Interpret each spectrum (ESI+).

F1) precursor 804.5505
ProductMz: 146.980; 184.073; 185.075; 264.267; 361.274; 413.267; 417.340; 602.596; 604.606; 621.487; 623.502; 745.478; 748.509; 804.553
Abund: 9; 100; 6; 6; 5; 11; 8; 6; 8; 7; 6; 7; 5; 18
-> C46H79NO8P+; most likely C46H78NO8P as [M+H]+. No structure assigned. Class: Glycerophospholipids. Confidence 0.81. Retention 9.4 min.
Fragment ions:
184.073 C5H15NO4P+
264.267 C18H34N+
745.478 C43H70O8P+ (C3H9N lost)
804.553 precursor

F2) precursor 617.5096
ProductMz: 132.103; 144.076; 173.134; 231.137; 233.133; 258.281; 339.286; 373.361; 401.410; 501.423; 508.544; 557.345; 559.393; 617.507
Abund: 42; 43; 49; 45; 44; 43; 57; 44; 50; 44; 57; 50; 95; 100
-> Tentative composition C39H69O5+. Much of the strong signal is not assigned to this ion. Retention 9.5 min.

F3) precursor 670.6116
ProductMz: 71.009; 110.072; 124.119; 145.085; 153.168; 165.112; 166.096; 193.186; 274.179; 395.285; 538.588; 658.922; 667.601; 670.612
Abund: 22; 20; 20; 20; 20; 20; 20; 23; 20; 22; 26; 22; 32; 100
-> Tentative composition C42H81NNaO3+. Another ion of the same compound would help confirm this. Much of the strong signal is not assigned to this ion. Retention 9.7 min.

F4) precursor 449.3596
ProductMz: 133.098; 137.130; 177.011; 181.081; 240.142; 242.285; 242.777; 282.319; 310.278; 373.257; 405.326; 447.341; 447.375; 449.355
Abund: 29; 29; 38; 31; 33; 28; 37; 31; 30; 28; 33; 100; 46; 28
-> Tentative composition C28H49O4+. Much of the strong signal is not assigned to this ion. Retention 10.0 min.

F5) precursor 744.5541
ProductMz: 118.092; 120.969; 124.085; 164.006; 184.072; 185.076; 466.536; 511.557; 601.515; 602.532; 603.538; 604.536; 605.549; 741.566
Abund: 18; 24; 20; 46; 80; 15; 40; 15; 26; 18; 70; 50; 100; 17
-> Losses from the precursor: C2H8NO4P to 603.538. Retention 10.2 min.

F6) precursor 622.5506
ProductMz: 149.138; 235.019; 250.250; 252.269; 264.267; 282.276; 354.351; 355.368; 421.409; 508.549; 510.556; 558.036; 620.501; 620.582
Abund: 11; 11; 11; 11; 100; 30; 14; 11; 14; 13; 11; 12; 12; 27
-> Tentatively the lipid Cer 42:6;O2 (C42H73NO3, [M+H-H2O]+). Retention 10.5 min.

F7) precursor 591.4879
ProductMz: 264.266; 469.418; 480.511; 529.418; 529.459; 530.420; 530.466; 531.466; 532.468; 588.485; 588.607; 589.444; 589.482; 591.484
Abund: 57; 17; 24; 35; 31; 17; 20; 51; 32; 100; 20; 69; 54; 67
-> Losses from the precursor: C2H4O2 to 531.466. Retention 10.5 min.

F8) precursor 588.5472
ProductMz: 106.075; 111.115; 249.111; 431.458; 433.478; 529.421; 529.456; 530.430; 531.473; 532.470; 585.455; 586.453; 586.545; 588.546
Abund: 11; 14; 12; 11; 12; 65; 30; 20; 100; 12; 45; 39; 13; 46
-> By mass alone: 111.115 C8H15+. Retention 10.9 min.

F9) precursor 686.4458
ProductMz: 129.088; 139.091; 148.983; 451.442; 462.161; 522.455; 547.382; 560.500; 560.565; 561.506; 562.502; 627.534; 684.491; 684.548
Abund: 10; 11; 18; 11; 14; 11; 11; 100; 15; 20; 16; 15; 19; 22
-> Unknown. Retention 11.2 min.

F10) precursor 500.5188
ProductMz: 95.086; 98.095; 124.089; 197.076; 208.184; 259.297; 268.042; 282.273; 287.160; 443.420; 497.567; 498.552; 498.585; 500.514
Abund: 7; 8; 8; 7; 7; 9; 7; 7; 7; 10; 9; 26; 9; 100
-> By mass alone: 98.095 C6H12N+, 95.086 C7H11+. Retention 11.5 min.

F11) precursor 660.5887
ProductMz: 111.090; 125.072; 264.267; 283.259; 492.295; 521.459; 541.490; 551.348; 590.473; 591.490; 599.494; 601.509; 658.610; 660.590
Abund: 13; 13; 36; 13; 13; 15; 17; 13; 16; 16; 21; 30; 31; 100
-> Tentative composition C40H79NNaO4+. Another ion of the same compound would help confirm this. Retention 12.0 min.

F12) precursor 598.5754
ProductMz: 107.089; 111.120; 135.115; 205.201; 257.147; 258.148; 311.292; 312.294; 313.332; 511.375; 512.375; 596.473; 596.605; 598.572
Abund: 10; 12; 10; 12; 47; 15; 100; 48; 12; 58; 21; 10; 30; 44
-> Tentative composition C37H76NO4+. A better scan would help confirm this. Much of the strong signal is not assigned to this ion. Retention 12.1 min.

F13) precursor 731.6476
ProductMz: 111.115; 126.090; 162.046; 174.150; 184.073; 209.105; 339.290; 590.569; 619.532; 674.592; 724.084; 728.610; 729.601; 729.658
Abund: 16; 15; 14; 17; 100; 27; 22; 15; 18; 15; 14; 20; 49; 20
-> Unassigned. Retention 12.2 min.

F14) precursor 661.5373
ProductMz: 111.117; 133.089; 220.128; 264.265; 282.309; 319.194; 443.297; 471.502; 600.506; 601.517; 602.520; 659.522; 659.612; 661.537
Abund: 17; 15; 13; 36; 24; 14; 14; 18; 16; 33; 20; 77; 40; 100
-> Losses from the precursor: C2H4O2 to 601.517. By mass alone: 111.117 C8H15+. Retention 12.3 min.

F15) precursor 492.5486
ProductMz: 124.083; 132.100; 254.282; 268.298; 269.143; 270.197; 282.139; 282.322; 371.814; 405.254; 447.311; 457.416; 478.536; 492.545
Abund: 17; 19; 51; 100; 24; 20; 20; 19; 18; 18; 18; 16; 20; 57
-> Tentative composition C34H70N+. Much of the strong signal is not assigned to this ion. Retention 12.5 min.

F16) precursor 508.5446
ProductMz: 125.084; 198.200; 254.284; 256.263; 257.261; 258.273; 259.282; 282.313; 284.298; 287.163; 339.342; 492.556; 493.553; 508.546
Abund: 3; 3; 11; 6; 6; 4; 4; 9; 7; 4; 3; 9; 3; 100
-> Unknown. Retention 12.9 min.

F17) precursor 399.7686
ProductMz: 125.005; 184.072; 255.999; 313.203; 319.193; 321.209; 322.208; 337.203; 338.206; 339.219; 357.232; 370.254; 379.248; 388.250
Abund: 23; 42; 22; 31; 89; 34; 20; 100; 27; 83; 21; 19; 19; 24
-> Not annotated. Retention 13.3 min.

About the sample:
Species: Homo sapiens
MS platform: maXis
Clinical group: cystic fibrosis
Treatment: culture in medium at set pH
Material: cystic fibrosis sputum
Dose: pH 7.5
Data set: WinCF pH Experiment Dec 2015
Accession: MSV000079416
